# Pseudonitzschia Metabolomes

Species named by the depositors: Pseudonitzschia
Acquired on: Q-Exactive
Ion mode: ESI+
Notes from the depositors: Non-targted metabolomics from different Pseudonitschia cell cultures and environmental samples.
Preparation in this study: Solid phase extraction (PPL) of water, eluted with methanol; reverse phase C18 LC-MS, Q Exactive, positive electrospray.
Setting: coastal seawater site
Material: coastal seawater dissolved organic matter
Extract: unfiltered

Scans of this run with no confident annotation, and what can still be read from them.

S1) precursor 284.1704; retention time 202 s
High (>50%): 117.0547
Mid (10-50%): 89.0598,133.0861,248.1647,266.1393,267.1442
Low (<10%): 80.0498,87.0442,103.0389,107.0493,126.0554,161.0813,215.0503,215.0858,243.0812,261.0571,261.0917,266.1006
Small ions: 133.0861 C6H13O3+, 89.0598 C4H9O2+, 80.0498 C5H6N+. Commonly read as 133.0861 (polyethylene glycol unit), 89.0598 (polyethylene glycol unit), though other structures fit. No confident formula. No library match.

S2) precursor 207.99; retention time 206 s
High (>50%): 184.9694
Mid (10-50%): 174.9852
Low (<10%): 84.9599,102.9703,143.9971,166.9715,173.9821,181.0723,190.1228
Reads as inorganic or metal-containing ion. Estimated probability 0.80.

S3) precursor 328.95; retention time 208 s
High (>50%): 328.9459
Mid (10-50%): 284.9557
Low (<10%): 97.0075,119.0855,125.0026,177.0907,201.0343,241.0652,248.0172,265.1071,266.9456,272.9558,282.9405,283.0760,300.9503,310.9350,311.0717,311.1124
Reads as inorganic or metal-containing ion. A better scan would help confirm this. Estimated probability 0.78.

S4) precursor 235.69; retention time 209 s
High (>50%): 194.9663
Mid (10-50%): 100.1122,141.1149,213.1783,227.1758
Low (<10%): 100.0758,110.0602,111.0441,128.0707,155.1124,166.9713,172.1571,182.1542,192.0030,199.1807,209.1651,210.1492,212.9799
No confident formula. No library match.

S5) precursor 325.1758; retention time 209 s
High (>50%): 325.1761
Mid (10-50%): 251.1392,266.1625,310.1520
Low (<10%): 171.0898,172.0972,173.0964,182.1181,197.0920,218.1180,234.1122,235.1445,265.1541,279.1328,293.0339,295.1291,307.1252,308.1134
No confident formula. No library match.

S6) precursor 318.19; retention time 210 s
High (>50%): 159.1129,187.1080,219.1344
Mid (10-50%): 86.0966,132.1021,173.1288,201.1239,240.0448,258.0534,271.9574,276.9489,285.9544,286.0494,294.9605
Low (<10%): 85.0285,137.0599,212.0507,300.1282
Small ions: 173.1288 C8H17N2O2+, 159.1129 C7H15N2O2+, 132.1021 C6H14NO2+, 86.0966 C5H12N+, 85.0285 C4H5O2+. Commonly read as 86.0966 (leucine or isoleucine immonium), though other structures fit. No confident formula. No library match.

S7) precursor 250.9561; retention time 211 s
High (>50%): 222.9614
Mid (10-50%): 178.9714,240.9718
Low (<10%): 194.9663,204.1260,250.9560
Reads as inorganic or metal-containing ion. Estimated probability 0.80.

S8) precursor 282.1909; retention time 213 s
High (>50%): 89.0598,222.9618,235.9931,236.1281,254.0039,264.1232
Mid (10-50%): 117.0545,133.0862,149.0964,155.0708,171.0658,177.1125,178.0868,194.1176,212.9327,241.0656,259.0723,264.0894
Small ions: 133.0862 C6H13O3+, 89.0598 C4H9O2+. Commonly read as 133.0862 (polyethylene glycol unit), 89.0598 (polyethylene glycol unit), though other structures fit. No confident formula. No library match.

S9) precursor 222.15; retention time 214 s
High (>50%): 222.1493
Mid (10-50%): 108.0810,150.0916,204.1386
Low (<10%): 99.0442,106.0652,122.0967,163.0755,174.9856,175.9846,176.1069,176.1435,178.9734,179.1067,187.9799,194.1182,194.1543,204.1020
Small ions: 150.0916 C9H12NO+, 122.0967 C8H12N+, 108.0810 C7H10N+, 106.0652 C7H8N+, 99.0442 C5H7O2+. No confident formula. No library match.

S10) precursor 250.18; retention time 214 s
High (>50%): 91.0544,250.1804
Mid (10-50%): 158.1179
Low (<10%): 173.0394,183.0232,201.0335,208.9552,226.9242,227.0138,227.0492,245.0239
Small ions: 158.1179 C8H16NO2+, 91.0544 C7H7+. Commonly read as 91.0544 (benzyl or tropylium), though other structures fit. No confident formula. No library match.

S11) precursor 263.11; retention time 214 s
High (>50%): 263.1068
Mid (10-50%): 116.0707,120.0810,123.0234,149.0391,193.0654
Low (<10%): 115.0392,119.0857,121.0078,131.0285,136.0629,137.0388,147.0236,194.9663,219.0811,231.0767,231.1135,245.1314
Small ions: 119.0857 C9H11+, 116.0707 C5H10NO2+. No confident formula. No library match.

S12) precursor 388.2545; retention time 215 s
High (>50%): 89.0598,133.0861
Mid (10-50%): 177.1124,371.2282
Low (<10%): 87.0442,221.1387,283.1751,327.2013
Small ions: 133.0861 C6H13O3+, 89.0598 C4H9O2+. Commonly read as 133.0861 (polyethylene glycol unit), 89.0598 (polyethylene glycol unit), though other structures fit. No confident formula. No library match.

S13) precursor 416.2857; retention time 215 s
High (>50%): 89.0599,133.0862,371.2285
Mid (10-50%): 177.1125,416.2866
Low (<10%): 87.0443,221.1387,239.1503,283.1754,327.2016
Small ions: 133.0862 C6H13O3+, 89.0599 C4H9O2+. Commonly read as 133.0862 (polyethylene glycol unit), 89.0599 (polyethylene glycol unit), though other structures fit. No confident formula. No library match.

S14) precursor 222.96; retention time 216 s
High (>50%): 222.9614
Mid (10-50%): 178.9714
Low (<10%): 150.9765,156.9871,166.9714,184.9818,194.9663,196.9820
Reads as inorganic or metal-containing ion. Estimated probability 0.80.

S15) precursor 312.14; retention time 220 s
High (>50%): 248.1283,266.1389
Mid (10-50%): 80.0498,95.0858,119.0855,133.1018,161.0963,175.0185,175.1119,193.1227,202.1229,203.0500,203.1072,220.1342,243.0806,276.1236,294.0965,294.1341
Small ions: 133.1018 C10H13+, 119.0855 C9H11+, 95.0858 C7H11+, 80.0498 C5H6N+. No confident formula. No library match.
